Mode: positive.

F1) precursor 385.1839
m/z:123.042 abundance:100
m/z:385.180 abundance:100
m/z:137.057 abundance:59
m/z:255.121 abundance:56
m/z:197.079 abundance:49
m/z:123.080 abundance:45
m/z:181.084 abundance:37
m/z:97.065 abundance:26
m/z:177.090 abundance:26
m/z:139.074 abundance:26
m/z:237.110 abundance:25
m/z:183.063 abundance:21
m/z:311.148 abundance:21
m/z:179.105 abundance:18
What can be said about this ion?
Fragments with one fitting formula: 97.065 C6H9O+. Formula candidates: C17H30NaO8+, score 0.31. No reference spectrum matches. It comes off at 6.5 min.

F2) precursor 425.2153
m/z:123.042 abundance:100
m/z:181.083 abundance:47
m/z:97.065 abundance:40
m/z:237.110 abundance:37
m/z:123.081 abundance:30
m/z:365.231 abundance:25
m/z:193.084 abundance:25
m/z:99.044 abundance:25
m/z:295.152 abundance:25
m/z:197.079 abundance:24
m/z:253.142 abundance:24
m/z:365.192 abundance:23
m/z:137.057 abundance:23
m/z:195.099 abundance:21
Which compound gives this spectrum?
Fragments with one fitting formula: 99.044 C5H7O2+, 97.065 C6H9O+. Formula candidates: C20H34NaO8+, score 0.23. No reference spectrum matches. It comes off at 6.6 min.

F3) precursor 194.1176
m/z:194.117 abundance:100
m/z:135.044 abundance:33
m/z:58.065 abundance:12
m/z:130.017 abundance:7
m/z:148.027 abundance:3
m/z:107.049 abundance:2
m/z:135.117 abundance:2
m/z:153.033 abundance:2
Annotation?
[M]+ of C11H16NO2; a weak lead is (4-carboxyphenyl)methyl-trimethylazanium, C[N+](C)(C)Cc1ccc(C(=O)O)cc1 or something close to it. It comes off at 6.7 min.
Annotated peaks: 58.065: C3H8N+ | 107.049: C7H7O+ loss of C4H9NO | 135.044: C8H7O2+ loss of C3H9N | 135.117: C10H15+ loss of CHNO2 | 194.117: C11H16NO2+ precursor
Chance of each structure for C11H16NO2 [M]+: 0.34 (4-carboxyphenyl)methyl-trimethylazanium, C[N+](C)(C)Cc1ccc(C(=O)O)cc1 | 0.06 (3-carboxyphenyl)methyl-trimethylazanium, C[N+](C)(C)Cc1cccc(C(=O)O)c1 | 0.60 none of these

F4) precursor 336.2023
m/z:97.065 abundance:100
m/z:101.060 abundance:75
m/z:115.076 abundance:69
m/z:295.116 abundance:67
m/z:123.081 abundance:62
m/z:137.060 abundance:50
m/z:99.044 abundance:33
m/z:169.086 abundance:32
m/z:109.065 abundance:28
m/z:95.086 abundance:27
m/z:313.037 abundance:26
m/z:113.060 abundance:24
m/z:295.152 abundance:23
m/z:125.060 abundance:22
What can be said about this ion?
Ion C15H30NO7+, likely [M+NH4]+ of C15H26O7; structure open. It comes off at 6.7 min.
Annotated peaks: 95.086: C7H11+ | 97.065: C6H9O+ | 99.044: C5H7O2+ | 101.060: C5H9O2+ | 109.065: C7H9O+ | 113.060: C6H9O2+ | 115.076: C6H11O2+ | 125.060: C7H9O2+ | 137.060: C8H9O2+ | 169.086: C9H13O3+

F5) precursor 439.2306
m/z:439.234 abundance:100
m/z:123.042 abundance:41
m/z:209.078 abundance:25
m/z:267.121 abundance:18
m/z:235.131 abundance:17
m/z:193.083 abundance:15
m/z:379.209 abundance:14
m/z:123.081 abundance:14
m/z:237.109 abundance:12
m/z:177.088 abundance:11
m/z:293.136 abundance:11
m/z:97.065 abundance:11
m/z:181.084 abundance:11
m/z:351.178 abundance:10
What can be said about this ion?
Precursor loses C2H4O2 to 379.209. Fragments with one fitting formula: 97.065 C6H9O+. Formula candidates: C21H36NaO8+, score 0.10. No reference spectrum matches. It comes off at 6.8 min.

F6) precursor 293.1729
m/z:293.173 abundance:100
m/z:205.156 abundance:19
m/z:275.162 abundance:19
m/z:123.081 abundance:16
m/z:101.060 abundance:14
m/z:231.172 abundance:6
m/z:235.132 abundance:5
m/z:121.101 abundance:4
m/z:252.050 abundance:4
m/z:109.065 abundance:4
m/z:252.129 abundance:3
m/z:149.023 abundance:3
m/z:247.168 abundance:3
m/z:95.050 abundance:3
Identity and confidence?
Best ion formula, uncertain: C15H26NaO4+. It comes off at 6.8 min.
Annotated peaks: 95.050: C6H7O+ | 101.060: C5H9O2+ | 109.065: C7H9O+ | 205.156: C12H22NaO+ loss of C3H4O3 | 231.172: C14H24NaO+ loss of CH2O3 | 247.168: C14H24NaO2+ loss of CH2O2 | 275.162: C15H24NaO3+ loss of H2O | 293.173: C15H26NaO4+ precursor

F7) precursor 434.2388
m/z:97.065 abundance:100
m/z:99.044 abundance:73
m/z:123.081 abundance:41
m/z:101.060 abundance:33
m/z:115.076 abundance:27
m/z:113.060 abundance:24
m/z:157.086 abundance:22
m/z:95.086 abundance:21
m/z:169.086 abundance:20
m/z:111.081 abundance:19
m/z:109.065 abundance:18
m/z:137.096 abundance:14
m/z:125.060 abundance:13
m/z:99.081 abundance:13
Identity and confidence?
Best ion formula, uncertain: C20H36NO9+. It comes off at 6.8 min.
Annotated peaks: 95.086: C7H11+ | 97.065: C6H9O+ | 99.044: C5H7O2+ | 99.081: C6H11O+ | 101.060: C5H9O2+ | 109.065: C7H9O+ | 111.081: C7H11O+ | 113.060: C6H9O2+ | 115.076: C6H11O2+ | 125.060: C7H9O2+ | 157.086: C8H13O3+ | 169.086: C9H13O3+

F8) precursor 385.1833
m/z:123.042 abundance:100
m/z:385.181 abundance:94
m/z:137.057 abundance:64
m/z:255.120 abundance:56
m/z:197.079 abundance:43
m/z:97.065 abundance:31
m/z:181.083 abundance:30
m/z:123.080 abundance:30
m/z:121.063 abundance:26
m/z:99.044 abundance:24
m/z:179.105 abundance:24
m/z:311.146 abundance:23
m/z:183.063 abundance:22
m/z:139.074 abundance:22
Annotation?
Fragments with one fitting formula: 99.044 C5H7O2+, 97.065 C6H9O+. Formula candidates: C17H30NaO8+, score 0.18. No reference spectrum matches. It comes off at 6.9 min.

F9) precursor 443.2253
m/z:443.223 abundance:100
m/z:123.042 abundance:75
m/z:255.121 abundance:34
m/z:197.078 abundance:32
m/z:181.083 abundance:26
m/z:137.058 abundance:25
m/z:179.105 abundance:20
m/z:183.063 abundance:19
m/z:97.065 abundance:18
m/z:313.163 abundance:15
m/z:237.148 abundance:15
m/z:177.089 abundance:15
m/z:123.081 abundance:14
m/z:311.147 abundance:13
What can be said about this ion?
Fragments with one fitting formula: 97.065 C6H9O+. No formula scored well. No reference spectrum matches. It comes off at 6.9 min.

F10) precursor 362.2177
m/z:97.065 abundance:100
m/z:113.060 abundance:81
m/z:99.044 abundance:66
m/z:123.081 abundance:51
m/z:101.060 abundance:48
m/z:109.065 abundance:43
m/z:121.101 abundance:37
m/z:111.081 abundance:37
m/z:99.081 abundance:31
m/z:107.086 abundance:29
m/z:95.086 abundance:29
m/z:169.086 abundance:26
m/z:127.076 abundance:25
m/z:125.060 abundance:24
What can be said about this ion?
Ion C17H32NO7+, likely [M+NH4]+ of C17H28O7; structure open. It comes off at 6.9 min.
Annotated peaks: 95.086: C7H11+ | 97.065: C6H9O+ | 99.044: C5H7O2+ | 99.081: C6H11O+ | 101.060: C5H9O2+ | 107.086: C8H11+ | 109.065: C7H9O+ | 111.081: C7H11O+ | 113.060: C6H9O2+ | 125.060: C7H9O2+ | 127.076: C7H11O2+ | 169.086: C9H13O3+

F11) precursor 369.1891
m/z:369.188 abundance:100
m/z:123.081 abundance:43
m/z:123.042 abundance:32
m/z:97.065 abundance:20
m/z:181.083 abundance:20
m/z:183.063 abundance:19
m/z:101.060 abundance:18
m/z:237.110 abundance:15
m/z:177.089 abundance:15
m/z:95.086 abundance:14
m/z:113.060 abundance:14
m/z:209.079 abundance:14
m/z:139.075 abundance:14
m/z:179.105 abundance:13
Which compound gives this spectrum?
Ion C17H30NaO7+, likely [M+Na]+ of C17H30O7; structure open. It comes off at 6.9 min.
Annotated peaks: 95.086: C7H11+ | 97.065: C6H9O+ | 101.060: C5H9O2+ | 113.060: C6H9O2+ | 123.042: C5H8NaO2+ | 177.089: C9H14NaO2+ | 179.105: C9H16NaO2+ | 181.083: C8H14NaO3+ | 183.063: C7H12NaO4+ | 209.079: C9H14NaO4+ | 237.110: C11H18NaO4+ | 369.188: C17H30NaO7+ precursor

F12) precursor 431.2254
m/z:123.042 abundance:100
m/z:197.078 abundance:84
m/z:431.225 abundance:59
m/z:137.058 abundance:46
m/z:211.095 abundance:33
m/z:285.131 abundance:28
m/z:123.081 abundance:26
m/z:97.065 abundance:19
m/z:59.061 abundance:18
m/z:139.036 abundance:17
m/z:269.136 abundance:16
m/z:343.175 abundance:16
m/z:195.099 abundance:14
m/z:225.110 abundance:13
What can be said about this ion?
Fragments with one fitting formula: 97.065 C6H9O+, 59.061 C2H7N2+. No formula scored well. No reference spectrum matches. It comes off at 6.9 min.

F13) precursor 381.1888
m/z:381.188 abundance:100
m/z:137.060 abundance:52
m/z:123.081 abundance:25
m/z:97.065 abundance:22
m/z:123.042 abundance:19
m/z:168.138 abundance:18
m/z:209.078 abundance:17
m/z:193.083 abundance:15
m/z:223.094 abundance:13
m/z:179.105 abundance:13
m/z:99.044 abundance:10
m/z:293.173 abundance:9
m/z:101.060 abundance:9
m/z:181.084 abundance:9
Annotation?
Best ion formula, uncertain: C18H30NaO7+. It comes off at 6.9 min.
Annotated peaks: 97.065: C6H9O+ | 99.044: C5H7O2+ | 101.060: C5H9O2+ | 123.042: C5H8NaO2+ | 137.060: C8H9O2+ | 179.105: C9H16NaO2+ | 181.084: C8H14NaO3+ | 193.083: C9H14NaO3+ | 209.078: C9H14NaO4+ | 223.094: C10H16NaO4+ | 293.173: C15H26NaO4+ loss of C3H4O3 | 381.188: C18H30NaO7+ precursor

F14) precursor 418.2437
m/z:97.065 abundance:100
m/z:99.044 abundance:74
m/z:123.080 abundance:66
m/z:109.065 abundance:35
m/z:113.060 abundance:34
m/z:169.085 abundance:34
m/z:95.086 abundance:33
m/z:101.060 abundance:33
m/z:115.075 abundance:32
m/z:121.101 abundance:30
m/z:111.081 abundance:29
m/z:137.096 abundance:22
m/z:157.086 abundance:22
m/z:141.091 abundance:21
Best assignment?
Best ion formula, uncertain: C20H36NO8+. It comes off at 7.0 min.
Annotated peaks: 95.086: C7H11+ | 97.065: C6H9O+ | 99.044: C5H7O2+ | 101.060: C5H9O2+ | 109.065: C7H9O+ | 111.081: C7H11O+ | 113.060: C6H9O2+ | 115.075: C6H11O2+ | 141.091: C8H13O2+ | 157.086: C8H13O3+

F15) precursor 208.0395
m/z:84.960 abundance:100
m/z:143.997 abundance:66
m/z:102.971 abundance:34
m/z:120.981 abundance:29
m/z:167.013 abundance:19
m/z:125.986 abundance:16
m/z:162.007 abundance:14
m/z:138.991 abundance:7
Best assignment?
Likely calcium adduct ion: CaC7H10N3O2+. It comes off at 7.0 min.

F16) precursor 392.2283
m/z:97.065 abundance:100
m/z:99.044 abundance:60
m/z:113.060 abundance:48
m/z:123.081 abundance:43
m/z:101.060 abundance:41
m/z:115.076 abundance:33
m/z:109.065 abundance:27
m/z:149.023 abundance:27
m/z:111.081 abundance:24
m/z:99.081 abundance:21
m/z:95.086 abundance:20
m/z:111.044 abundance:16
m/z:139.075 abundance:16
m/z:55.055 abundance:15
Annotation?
Best ion formula, uncertain: C18H34NO8+. It comes off at 7.0 min.
Annotated peaks: 55.055: C4H7+ | 95.086: C7H11+ | 97.065: C6H9O+ | 99.044: C5H7O2+ | 99.081: C6H11O+ | 101.060: C5H9O2+ | 109.065: C7H9O+ | 111.044: C6H7O2+ | 111.081: C7H11O+ | 113.060: C6H9O2+ | 115.076: C6H11O2+ | 139.075: C8H11O2+ | 149.023: C8H5O3+

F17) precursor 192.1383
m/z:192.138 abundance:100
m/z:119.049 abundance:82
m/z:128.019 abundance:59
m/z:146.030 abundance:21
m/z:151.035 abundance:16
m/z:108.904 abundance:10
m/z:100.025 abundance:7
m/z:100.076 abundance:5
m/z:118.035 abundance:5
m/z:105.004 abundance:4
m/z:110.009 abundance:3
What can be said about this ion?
Ion formula C12H18NO+; adduct and structure open. It comes off at 7.0 min.

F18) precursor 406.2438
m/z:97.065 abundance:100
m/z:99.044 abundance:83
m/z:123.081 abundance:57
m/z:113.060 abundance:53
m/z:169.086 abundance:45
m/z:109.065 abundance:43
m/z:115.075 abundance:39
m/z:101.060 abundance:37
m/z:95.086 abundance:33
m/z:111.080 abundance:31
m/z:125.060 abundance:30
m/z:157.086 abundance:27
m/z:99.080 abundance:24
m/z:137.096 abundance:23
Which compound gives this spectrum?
Ion C19H36NO8+, likely [M+NH4]+ of C19H32O8; structure open. It comes off at 7.0 min.
Annotated peaks: 95.086: C7H11+ | 97.065: C6H9O+ | 99.044: C5H7O2+ | 99.080: C6H11O+ | 101.060: C5H9O2+ | 109.065: C7H9O+ | 111.080: C7H11O+ | 113.060: C6H9O2+ | 115.075: C6H11O2+ | 125.060: C7H9O2+ | 157.086: C8H13O3+ | 169.086: C9H13O3+

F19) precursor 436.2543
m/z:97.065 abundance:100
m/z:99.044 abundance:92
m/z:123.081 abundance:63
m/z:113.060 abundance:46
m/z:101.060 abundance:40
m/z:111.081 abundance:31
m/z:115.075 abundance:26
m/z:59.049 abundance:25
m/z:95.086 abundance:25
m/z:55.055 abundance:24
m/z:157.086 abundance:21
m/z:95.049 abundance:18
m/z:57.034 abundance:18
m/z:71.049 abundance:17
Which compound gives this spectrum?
Ion C20H38NO9+, likely [M+NH4]+ of C20H34O9; structure open. It comes off at 7.0 min.
Annotated peaks: 55.055: C4H7+ | 57.034: C3H5O+ | 59.049: C3H7O+ | 71.049: C4H7O+ | 95.049: C6H7O+ | 95.086: C7H11+ | 97.065: C6H9O+ | 99.044: C5H7O2+ | 101.060: C5H9O2+ | 111.081: C7H11O+ | 113.060: C6H9O2+ | 115.075: C6H11O2+ | 157.086: C8H13O3+

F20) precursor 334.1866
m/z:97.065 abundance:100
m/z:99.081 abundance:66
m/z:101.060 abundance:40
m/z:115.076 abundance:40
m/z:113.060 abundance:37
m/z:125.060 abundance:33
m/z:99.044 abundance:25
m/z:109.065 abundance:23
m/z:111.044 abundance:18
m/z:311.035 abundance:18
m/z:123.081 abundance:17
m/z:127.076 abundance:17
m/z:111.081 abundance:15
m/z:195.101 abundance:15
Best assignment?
Ion C15H28NO7+, likely [M+NH4]+ of C15H24O7; structure open. It comes off at 7.1 min.
Annotated peaks: 97.065: C6H9O+ | 99.044: C5H7O2+ | 99.081: C6H11O+ | 101.060: C5H9O2+ | 109.065: C7H9O+ | 111.044: C6H7O2+ | 111.081: C7H11O+ | 113.060: C6H9O2+ | 115.076: C6H11O2+ | 125.060: C7H9O2+ | 127.076: C7H11O2+

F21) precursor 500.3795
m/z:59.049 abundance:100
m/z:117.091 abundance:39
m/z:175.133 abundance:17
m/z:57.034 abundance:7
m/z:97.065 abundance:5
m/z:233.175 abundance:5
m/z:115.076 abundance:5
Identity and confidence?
[M+NH4]+ of C24H50O9, probably PPG (8), CC(O)COC(C)COC(C)COC(C)COC(C)COC(C)COC(C)COC(C)CO. It comes off at 7.1 min.
Annotated peaks: 57.034: C3H5O+ | 59.049: C3H7O+ | 97.065: C6H9O+ | 115.076: C6H11O2+ | 117.091: C6H13O2+ | 175.133: C9H19O3+ | 233.175: C12H25O4+
Chance of each structure for C24H50O9 [M+NH4]+: 0.71 PPG (8), CC(O)COC(C)COC(C)COC(C)COC(C)COC(C)COC(C)COC(C)CO | 0.06 CC(O)COC(C)COC(C)COC(C)COCC(C)OCC(C)OCC(C)OCC(C)O | 0.23 none of these

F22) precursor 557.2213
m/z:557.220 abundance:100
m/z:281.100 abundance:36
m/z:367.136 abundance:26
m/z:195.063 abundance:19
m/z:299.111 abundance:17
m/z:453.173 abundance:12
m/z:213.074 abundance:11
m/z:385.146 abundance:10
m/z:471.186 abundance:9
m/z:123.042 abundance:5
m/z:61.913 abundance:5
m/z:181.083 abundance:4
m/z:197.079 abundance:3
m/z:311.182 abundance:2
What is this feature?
[M+Na]+ of C24H38O13, probably CC(O)CC(=O)OC(C)CC(=O)OC(C)CC(=O)OC(C)CC(=O)OC(C)CC(=O)OC(C)CC(=O)O. It comes off at 7.1 min.
Annotated peaks: 123.042: C5H8NaO2+ | 181.083: C8H14NaO3+ | 195.063: C8H12NaO4+ | 197.079: C8H14NaO4+ | 213.074: C8H14NaO5+ | 281.100: C12H18NaO6+ | 299.111: C12H20NaO7+ | 311.182: C15H28NaO5+ | 367.136: C16H24NaO8+ | 385.146: C16H26NaO9+ | 453.173: C20H30NaO10+ | 471.186: C22H31O11+ loss of C2H7NaO2 | 557.220: C24H38NaO13+ precursor
Chance of each structure for C24H38O13 [M+Na]+: 0.78 CC(O)CC(=O)OC(C)CC(=O)OC(C)CC(=O)OC(C)CC(=O)OC(C)CC(=O)OC(C)CC(=O)O | 0.22 none of these

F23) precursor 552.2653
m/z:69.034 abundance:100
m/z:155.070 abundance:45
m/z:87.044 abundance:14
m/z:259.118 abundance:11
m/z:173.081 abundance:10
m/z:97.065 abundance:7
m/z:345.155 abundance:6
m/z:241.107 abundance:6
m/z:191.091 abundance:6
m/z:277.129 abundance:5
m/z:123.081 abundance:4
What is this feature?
[M+NH4]+ of C24H38O13, probably CC(O)CC(=O)OC(C)CC(=O)OC(C)CC(=O)OC(C)CC(=O)OC(C)CC(=O)OC(C)CC(=O)O. It comes off at 7.1 min.
Annotated peaks: 69.034: C4H5O+ | 87.044: C4H7O2+ | 97.065: C6H9O+ | 155.070: C8H11O3+ | 173.081: C8H13O4+ | 191.091: C8H15O5+ | 241.107: C12H17O5+ | 259.118: C12H19O6+ | 277.129: C12H21O7+ | 345.155: C16H25O8+
Chance of each structure for C24H38O13 [M+NH4]+: 0.78 CC(O)CC(=O)OC(C)CC(=O)OC(C)CC(=O)OC(C)CC(=O)OC(C)CC(=O)OC(C)CC(=O)O | 0.22 none of these

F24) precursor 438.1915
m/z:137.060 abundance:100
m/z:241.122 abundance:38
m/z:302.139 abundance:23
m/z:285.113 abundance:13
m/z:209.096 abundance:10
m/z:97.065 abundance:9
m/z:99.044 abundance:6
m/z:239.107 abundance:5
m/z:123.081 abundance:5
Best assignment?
Best ion formula, uncertain: C25H28NO6+. It comes off at 7.2 min.
Annotated peaks: 97.065: C6H9O+ | 99.044: C5H7O2+ | 137.060: C8H9O2+ | 209.096: C15H13O+ | 239.107: C16H15O2+ | 241.122: C16H17O2+ | 285.113: C17H17O4+ | 302.139: C17H20NO4+

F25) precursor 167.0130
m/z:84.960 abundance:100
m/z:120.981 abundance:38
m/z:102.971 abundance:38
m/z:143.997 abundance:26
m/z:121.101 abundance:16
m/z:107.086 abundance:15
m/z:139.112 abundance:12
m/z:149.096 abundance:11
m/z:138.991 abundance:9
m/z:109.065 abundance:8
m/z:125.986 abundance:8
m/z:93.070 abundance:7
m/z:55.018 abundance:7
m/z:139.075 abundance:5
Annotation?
Reads as inorganic or metal-containing ion. A better scan would help confirm this. It comes off at 7.2 min.

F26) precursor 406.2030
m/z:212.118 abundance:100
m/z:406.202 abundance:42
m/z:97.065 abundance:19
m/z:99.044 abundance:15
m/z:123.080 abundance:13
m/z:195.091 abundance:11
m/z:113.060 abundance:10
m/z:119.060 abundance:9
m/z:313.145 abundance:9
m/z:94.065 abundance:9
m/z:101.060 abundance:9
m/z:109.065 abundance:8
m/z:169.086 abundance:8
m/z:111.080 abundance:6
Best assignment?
Fragments with one fitting formula: 119.060 C7H7N2+, 113.060 C6H9O2+, 109.065 C7H9O+, 101.060 C5H9O2+, 99.044 C5H7O2+, 97.065 C6H9O+, 94.065 C6H8N+. No formula scored well. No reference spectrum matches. It comes off at 7.2 min.

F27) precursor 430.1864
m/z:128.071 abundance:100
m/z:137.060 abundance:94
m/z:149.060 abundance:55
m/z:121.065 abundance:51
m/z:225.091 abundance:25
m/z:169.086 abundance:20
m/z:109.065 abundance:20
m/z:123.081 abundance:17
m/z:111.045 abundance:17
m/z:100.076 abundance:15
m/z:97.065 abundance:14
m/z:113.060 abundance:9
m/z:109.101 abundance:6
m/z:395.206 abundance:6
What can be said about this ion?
Ion C23H28NO7+, likely [M+H]+ of C23H27NO7; structure open. It comes off at 7.2 min.
Annotated peaks: 97.065: C6H9O+ | 100.076: C5H10NO+ | 109.065: C7H9O+ | 109.101: C8H13+ | 111.045: C6H7O2+ | 113.060: C6H9O2+ | 121.065: C8H9O+ | 128.071: C6H10NO2+ | 137.060: C8H9O2+ | 149.060: C9H9O2+ | 169.086: C9H13O3+ | 225.091: C15H13O2+

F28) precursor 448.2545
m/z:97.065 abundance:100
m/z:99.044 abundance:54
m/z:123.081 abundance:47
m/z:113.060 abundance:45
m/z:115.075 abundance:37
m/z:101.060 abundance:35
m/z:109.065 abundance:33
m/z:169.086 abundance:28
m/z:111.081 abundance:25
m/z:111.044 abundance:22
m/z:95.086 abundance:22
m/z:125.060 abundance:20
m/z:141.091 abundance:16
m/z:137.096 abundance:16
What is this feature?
Formula candidates: C21H38NO9+, score 0.85. Under C21H38NO9+: fragment formulas: 169.086 C9H13O3+, 141.091 C8H13O2+, 125.060 C7H9O2+, 115.075 C6H11O2+, 113.060 C6H9O2+, 111.081 C7H11O+, 111.044 C6H7O2+, 109.065 C7H9O+, 101.060 C5H9O2+, 99.044 C5H7O2+, 97.065 C6H9O+, 95.086 C7H11+. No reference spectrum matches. It comes off at 7.2 min.

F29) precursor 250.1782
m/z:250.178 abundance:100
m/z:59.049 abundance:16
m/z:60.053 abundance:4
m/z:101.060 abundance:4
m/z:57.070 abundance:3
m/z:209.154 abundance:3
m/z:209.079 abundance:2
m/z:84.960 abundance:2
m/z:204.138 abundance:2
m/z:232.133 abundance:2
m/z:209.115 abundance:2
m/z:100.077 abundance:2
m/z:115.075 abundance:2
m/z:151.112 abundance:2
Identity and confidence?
[M+Na]+ of C13H25NO2; a weak lead is 13-aminotridec-8-enoic acid, NCCCCC=CCCCCCCC(=O)O or something close to it. This ion alone may not settle the call. It comes off at 7.2 min.
Annotated peaks: 57.070: C4H9+ | 59.049: C3H7O+ | 100.077: C5H10NO+ | 101.060: C5H9O2+ | 115.075: C6H11O2+ | 151.112: C10H15O+ loss of C3H10NNaO | 209.154: C13H21O2+ loss of H4NNa | 250.178: C13H25NNaO2+ precursor

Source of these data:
Acquired on: Q Exactive
Sample: run type: blank; method: positive mode, Q Exactive, MS2 DDA
Title: DOM LCMS Interlab Ring Trial - Lab 2
